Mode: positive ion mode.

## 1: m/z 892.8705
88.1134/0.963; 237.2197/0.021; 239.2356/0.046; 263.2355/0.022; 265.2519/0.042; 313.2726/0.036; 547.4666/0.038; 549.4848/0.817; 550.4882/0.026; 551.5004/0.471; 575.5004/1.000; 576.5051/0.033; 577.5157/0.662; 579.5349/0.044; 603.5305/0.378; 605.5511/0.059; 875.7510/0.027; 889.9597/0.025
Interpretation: Tentative composition C57H114NO5+. RT 10.4 min.

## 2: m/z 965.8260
59.0629/0.054; 577.5219/0.046 C37H69O4+; 605.5480/0.021; 880.7421/0.061 C56H98NO6+ (C5H11N lost); 892.7447/0.331 C57H98NO6+ (C4H11N lost); 892.8268/1.000; 965.8234/0.707 precursor
Interpretation: Tentative composition C61H109N2O6+. Another ion of the same compound would help confirm this. Estimated probability 0.63. RT 10.4 min.

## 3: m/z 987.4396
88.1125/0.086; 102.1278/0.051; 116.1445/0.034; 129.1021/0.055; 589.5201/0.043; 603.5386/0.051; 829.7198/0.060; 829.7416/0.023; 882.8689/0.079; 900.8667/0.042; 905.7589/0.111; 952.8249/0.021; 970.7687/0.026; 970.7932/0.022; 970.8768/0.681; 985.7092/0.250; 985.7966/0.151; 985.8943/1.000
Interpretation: Fragments with one fitting formula: 102.1278 C6H16N+, 88.1125 C5H14N+. RT 10.6 min.

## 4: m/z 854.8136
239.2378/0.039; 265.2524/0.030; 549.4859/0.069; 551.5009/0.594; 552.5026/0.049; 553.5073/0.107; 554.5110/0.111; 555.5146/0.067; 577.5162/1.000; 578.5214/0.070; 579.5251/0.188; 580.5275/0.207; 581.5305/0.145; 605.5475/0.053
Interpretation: Tentative composition C53H108NO6+. Some main peaks are unassigned, so the spectrum may be mixed. RT 10.6 min.

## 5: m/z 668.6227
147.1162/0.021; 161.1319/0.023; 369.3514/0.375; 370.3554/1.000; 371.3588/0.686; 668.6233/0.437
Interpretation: Tentative composition C41H82NO5+. The call may need more than this one scan. RT 10.8 min.

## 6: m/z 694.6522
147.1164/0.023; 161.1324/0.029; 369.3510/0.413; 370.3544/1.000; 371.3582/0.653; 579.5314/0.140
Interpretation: Tentative composition C47H84NO2+. This scan alone may not settle the call. RT 10.8 min.

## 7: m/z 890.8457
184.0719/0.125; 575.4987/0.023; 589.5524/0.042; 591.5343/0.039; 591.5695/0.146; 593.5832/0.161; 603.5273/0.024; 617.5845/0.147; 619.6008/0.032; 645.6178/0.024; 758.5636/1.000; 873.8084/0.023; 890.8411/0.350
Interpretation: Ion formula C57H112NO5+; adduct and structure open. This scan alone may not settle the call. Some main peaks are unassigned, so the spectrum may be mixed. RT 11.3 min.

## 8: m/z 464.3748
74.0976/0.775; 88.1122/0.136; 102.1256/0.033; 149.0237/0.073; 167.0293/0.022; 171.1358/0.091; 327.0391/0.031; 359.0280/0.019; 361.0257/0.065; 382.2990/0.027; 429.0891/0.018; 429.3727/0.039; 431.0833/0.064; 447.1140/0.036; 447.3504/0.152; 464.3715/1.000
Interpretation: Formula candidates: C28H50NO4+ (48% of fragment height). Mass differences fit NH3 to 447.3504. Fragments with one fitting formula: 88.1122 C5H14N+, 74.0976 C4H12N+. RT 12.0 min.

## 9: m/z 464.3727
74.0975/0.809 C4H12N+; 88.1120/0.143 C5H14N+; 102.1266/0.021; 149.0216/0.095; 171.1377/0.083 C10H19O2+; 359.0261/0.045; 361.0253/0.027; 391.2825/0.038 C24H39O4+ (C4H11N lost); 429.3717/0.026; 431.0682/0.020; 431.0830/0.033; 447.1178/0.074; 447.3457/0.101 C28H47O4+ (NH3 lost); 464.3727/1.000 precursor
Interpretation: Tentative composition C28H50NO4+. Estimated probability 0.87. RT 14.4 min.

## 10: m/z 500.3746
59.0521/0.060; 88.1131/0.023; 102.1284/0.032; 117.0912/0.035 C6H13O2+; 175.1331/0.095 C9H19O3+; 233.1738/0.077 C12H25O4+; 291.2148/0.027; 309.2189/0.016; 425.3128/0.011; 465.2855/0.021; 483.3516/0.488 C24H51O9+ (NH3 lost); 483.4440/0.012; 500.3763/1.000 precursor
Interpretation: Tentatively PPG (8), CC(O)COC(C)COC(C)COC(C)COC(C)COC(C)COC(C)COC(C)CO or a related isomer (C24H50O9, [M+NH4]+). Likely class: Organooxygen compounds. Estimated probability 0.67. RT 15.1 min.
Possible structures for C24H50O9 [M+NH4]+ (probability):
PPG (8), CC(O)COC(C)COC(C)COC(C)COC(C)COC(C)COC(C)COC(C)CO: 0.10
CC(O)COC(C)COC(C)COC(C)COCC(C)OCC(C)OCC(C)OCC(C)O: 0.07
OCCCOCCCOCCCOCCCOCCCOCCCOCCCOCCCO: 0.06
not listed: 0.77

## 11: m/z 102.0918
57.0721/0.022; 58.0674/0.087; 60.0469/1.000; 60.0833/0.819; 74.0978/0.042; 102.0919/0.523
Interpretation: Tentative composition C5H12NO+. RT 15.8 min.

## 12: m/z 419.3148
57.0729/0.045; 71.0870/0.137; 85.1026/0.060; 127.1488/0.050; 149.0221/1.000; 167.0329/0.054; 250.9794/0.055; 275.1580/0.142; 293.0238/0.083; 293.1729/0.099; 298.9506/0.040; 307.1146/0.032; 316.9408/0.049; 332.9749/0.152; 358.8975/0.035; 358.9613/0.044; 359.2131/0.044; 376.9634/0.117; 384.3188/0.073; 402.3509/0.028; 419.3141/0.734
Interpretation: Tentative composition C26H43O4+. The call may need more than this one scan. RT 16.2 min.

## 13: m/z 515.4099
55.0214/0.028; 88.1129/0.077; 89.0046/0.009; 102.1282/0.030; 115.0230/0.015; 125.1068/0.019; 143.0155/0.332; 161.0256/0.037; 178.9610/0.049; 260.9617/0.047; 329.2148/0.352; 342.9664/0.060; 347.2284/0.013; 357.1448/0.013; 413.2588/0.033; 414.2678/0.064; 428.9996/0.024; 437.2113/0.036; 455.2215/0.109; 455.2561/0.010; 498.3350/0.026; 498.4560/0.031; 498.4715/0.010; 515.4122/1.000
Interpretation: Fragments with one fitting formula: 102.1282 C6H16N+, 88.1129 C5H14N+. RT 16.4 min.

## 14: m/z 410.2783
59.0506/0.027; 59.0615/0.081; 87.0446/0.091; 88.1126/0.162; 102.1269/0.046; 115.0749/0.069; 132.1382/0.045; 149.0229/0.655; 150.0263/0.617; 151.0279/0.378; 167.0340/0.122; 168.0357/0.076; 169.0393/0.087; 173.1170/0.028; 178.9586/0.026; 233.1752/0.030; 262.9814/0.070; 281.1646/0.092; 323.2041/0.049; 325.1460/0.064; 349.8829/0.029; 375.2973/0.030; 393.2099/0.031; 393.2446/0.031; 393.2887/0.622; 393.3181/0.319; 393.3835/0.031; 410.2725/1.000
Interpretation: Fragments with one fitting formula: 132.1382 C7H18NO+, 102.1269 C6H16N+, 88.1126 C5H14N+, 87.0446 C4H7O2+, 59.0615 C2H7N2+. RT 17.4 min.

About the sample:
This injection: run type: pooled QC
Dataset: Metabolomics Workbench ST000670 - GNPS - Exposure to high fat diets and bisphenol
Tags: Metabolomics Workbench, ST000670, MS analysis
Accession: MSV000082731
